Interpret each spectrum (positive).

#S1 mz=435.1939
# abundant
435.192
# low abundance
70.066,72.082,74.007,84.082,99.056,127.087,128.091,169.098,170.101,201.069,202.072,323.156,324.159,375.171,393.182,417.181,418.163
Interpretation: Likely formula C17H31N5O4S2 ([M+H]+, ion C17H32N5O4S2+). What was isolated is the M+1 isotope of that ion. It comes off at 712 s.

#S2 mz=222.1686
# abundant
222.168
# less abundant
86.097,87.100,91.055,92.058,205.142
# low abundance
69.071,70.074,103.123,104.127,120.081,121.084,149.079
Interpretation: Ion formula C13H21N2O+; adduct and structure open. What was isolated is the M+1 isotope of that ion. It comes off at 730 s.

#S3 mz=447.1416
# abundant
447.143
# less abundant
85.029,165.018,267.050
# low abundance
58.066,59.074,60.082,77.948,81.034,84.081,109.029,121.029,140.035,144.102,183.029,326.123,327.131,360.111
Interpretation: Candidate ion formulas, none certain: C21H23N2O9+ (score 0.13, explains 96%); C22H27N2O4S2+ (score 0.08, explains 100%). By mass alone: 85.029 C4H5O2+, 81.034 C5H5O+, 60.082 C3H10N+, 58.066 C3H8N+. It comes off at 747 s.

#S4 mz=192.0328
# abundant
146.027 [C5H8NO2S+]
# less abundant
58.996 [C2H3S+],88.040 [C3H6NO2+],100.022 [C4H6NS+],192.033 [C6H10NO4S+ (precursor)]
# low abundance
86.991 [C3H3OS+],105.001 [C3H5O2S+],175.006 [C6H7O4S+]
Interpretation: [M+H]+ of C6H9NO4S; best candidate, uncertain: 2-methyl-1,3-thiazolidine-2,4-dicarboxylic acid, CC1(C(=O)O)NC(C(=O)O)CS1. Likely class: Carboxylic acids and derivatives. It comes off at 749 s.
Structure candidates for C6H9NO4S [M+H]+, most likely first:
2-methyl-1,3-thiazolidine-2,4-dicarboxylic acid, CC1(C(=O)O)NC(C(=O)O)CS1: 60%
2-(carboxymethyl)-1,3-thiazolidine-4-carboxylic acid, O=C(O)CC1NC(C(=O)O)CS1: 6%
thiomorpholine-3,5-dicarboxylic acid, O=C(O)C1CSCC(C(=O)O)N1: 6%
thiomorpholine-2,5-dicarboxylic acid, O=C(O)C1CSC(C(=O)O)CN1: 5%
2-methyl-1,3-thiazolidine-2,5-dicarboxylic acid, CC1(C(=O)O)NCC(C(=O)O)S1: 4%
none of these: 19%

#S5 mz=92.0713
# abundant
74.061 [C3H8NO+],92.071 [C3H10NO2+ (precursor)]
# less abundant
56.050 [C3H6N+]
# low abundance
51.898,63.991
Interpretation: Likely formula C3H9NO2 ([M+H]+, ion C3H10NO2+). It comes off at 757 s.
Structure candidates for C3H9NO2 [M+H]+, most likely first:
2-aminopropane-1,2-diol, CC(N)(O)CO: 27%
3-aminopropane-1,2-diol, NCC(O)CO: 4%
Serinol, NC(CO)CO: 4%
none of these: 65%

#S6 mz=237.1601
# abundant
86.097 [C5H12N+],107.050 [C7H7O+],237.160 [C13H21N2O2+ (precursor)]
# less abundant
220.133 [C13H18NO2+]
# low abundance
56.050,58.938,69.071 [C5H9+],77.944,78.075,103.123 [C5H15N2+],136.076 [C8H10NO+]
Interpretation: [M+H]+ of C13H20N2O2; best candidate, uncertain: N-(5-aminopentyl)-2-(2-hydroxyphenyl)acetamide, NCCCCCNC(=O)Cc1ccccc1O. Likely class: Benzene and substituted derivatives. The spectrum may be mixed. It comes off at 820 s.
Structure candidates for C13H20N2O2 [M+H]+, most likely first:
N-(5-aminopentyl)-2-(2-hydroxyphenyl)acetamide, NCCCCCNC(=O)Cc1ccccc1O: 65%
none of these: 35%

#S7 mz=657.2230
# abundant
657.221 [C24H42NaO19+ (precursor)]
# less abundant
511.164 [C18H32NaO15+]
# low abundance
79.034,365.104 [C12H22NaO11+]
Interpretation: Tentative composition C24H42NaO19+. Likely class: Organooxygen compounds. It comes off at 826 s.

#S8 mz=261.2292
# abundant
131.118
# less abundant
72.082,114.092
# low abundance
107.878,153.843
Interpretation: Possibly a dimer of the ion at 131.118. Candidate ion formulas, none certain: C12H29N4O2+ (score 0.42, explains 64%). By mass alone: 72.082 C4H10N+. It comes off at 943 s.

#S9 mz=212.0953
# abundant
212.095 [C7H18NO4S+ (precursor)]
# less abundant
195.113
# low abundance
58.066 [C3H8N+],59.050 [C3H7O+],70.066 [C4H8N+],72.082 [C4H10N+],88.076 [C4H10NO+],90.092 [C4H12NO+],98.061 [C5H8NO+],123.011 [C3H7O3S+],125.071,168.069 [C5H14NO3S+]
Interpretation: Likely formula C7H17NO4S ([M+H]+, ion C7H18NO4S+). Likely class: Organic sulfonic acids and derivatives. It comes off at 962 s.
Structure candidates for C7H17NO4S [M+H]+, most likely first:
C[N+](C)(CCO)CCCS(=O)(=O)[O-]: 26%
none of these: 74%

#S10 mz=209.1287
# abundant
86.097 [C5H12N+]
# low abundance
69.071,209.129 [C11H17N2O2+ (precursor)]
Interpretation: Tentative composition C11H17N2O2+. It comes off at 1100 s.

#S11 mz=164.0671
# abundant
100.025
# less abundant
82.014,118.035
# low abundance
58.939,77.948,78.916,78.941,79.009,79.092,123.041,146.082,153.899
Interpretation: Reads as magnesium adduct ion (MgC6H10N3O+). It comes off at 1345 s.

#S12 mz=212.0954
# abundant
212.095 [C7H18NO4S+ (precursor)]
# low abundance
58.066 [C3H8N+],59.050 [C3H7O+],72.082 [C4H10N+],88.076 [C4H10NO+],90.092 [C4H12NO+],123.011 [C3H7O3S+],168.069 [C5H14NO3S+]
Interpretation: Ion formula C7H18NO4S+; adduct and structure open. Likely class: Organic sulfonic acids and derivatives. It comes off at 1500 s.
Structure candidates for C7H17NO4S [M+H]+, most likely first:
C[N+](C)(CCO)CCCS(=O)(=O)[O-]: 30%
none of these: 70%

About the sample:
Organism or sample type: Homo sapiens
Instrument: Thermo Q Exactive HF hybrid Orbitrap
Time: infancy
Clinical group: peanut allergic
Material: feces
Run details: chromatography: HILIC; SeQuant ZIC-pHILIC (150 x 2.1 mm,5um); allergic infant: Allergic infant
Project: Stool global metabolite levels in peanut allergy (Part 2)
